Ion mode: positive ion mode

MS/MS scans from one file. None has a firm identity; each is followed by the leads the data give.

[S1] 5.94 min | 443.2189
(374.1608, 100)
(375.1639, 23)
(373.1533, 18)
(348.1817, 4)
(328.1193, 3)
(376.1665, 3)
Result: No annotation.

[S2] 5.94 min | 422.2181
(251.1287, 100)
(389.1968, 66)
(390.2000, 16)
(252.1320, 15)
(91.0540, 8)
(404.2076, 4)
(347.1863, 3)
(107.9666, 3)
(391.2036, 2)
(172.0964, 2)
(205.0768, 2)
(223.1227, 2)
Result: Tentatively N-[4-(1-benzyltriazol-4-yl)phenyl]-N'-hydroxyoctanediamide, O=C(CCCCCCC(=O)Nc1ccc(-c2cn(Cc3ccccc3)nn2)cc1)NO or a related isomer (C23H27N5O3, [M+H]+).
Chance of each structure for C23H27N5O3 [M+H]+: N-[4-(1-benzyltriazol-4-yl)phenyl]-N'-hydroxyoctanediamide, O=C(CCCCCCC(=O)Nc1ccc(-c2cn(Cc3ccccc3)nn2)cc1)NO (0.21); N-[4-(3-benzyltriazol-4-yl)phenyl]-N'-hydroxyoctanediamide, O=C(CCCCCCC(=O)Nc1ccc(-c2cnnn2Cc2ccccc2)cc1)NO (0.06); N-[3-(1-benzyltriazol-4-yl)phenyl]-N'-hydroxyoctanediamide, O=C(CCCCCCC(=O)Nc1cccc(-c2cn(Cc3ccccc3)nn2)c1)NO (0.04); other (0.69)
Fragment ions: 404.2076: C23H26N5O2+; 251.1287: C15H15N4+; 91.0540: C7H7+

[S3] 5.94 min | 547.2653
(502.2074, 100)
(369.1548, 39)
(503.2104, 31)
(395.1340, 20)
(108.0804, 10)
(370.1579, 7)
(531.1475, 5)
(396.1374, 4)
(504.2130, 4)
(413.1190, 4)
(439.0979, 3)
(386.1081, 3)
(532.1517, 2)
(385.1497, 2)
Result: Mass differences fit C2H7N to 502.2074. By mass alone: 108.0804 C7H10N+.

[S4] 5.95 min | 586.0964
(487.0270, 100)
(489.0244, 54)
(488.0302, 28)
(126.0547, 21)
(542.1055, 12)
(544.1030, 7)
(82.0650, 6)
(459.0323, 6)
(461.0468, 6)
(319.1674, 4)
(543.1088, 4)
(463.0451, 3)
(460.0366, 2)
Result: Mass differences fit CO2 to 542.1055. By mass alone: 126.0547 C6H8NO2+, 82.0650 C5H8N+.

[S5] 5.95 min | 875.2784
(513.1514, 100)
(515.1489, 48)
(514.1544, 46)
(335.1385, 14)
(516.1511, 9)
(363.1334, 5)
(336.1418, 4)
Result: Likely COc1ccccc1-c1nccc(COc2ccccc2CC(Oc2ncnc3sc(-c4ccc(F)cc4)c(-c4ccc(OCCN5CCN(C)CC5)c(Cl)c4C)c23)C(=O)O)n1 (C47H44ClFN6O6S, [M+H]+). Class: Phenylpropanoic acids.
Chance of each structure for C47H44ClFN6O6S [M+H]+: COc1ccccc1-c1nccc(COc2ccccc2CC(Oc2ncnc3sc(-c4ccc(F)cc4)c(-c4ccc(OCCN5CCN(C)CC5)c(Cl)c4C)c23)C(=O)O)n1 (0.75); Cc1c(-c2c(-c3ccc(F)cc3)sc3ncnc(OC(Cc4ccccc4OCc4ccnc(-c5ccccc5CO)n4)C(=O)O)c23)ccc(OCCN2CCN(C)CC2)c1Cl (0.09); COc1ccc(-c2nccc(COc3ccccc3CC(Oc3ncnc4sc(-c5ccc(F)cc5)c(-c5ccc(OCCN6CCN(C)CC6)c(Cl)c5C)c34)C(=O)O)n2)cc1 (0.04); other (0.12)

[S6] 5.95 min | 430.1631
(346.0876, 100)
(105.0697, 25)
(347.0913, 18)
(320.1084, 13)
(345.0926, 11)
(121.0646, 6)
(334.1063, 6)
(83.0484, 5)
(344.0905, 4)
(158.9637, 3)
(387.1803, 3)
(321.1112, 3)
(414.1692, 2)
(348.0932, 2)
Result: By mass alone: 121.0646 C8H9O+, 105.0697 C8H9+.

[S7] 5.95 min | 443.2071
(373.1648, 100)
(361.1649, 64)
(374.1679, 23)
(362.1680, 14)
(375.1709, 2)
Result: Formula candidates: C26H27N4O3+ (74% of fragment height). The first would be C26H26N4O3 as [M+H]+. Assuming C26H27N4O3+: peaks explained: 373.1648 C22H21N4O2+, 361.1649 C21H21N4O2+.

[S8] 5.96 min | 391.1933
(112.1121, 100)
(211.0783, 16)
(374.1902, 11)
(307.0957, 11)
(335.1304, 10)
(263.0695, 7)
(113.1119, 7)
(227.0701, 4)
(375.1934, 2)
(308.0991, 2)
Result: By mass alone: 112.1121 C7H14N+.
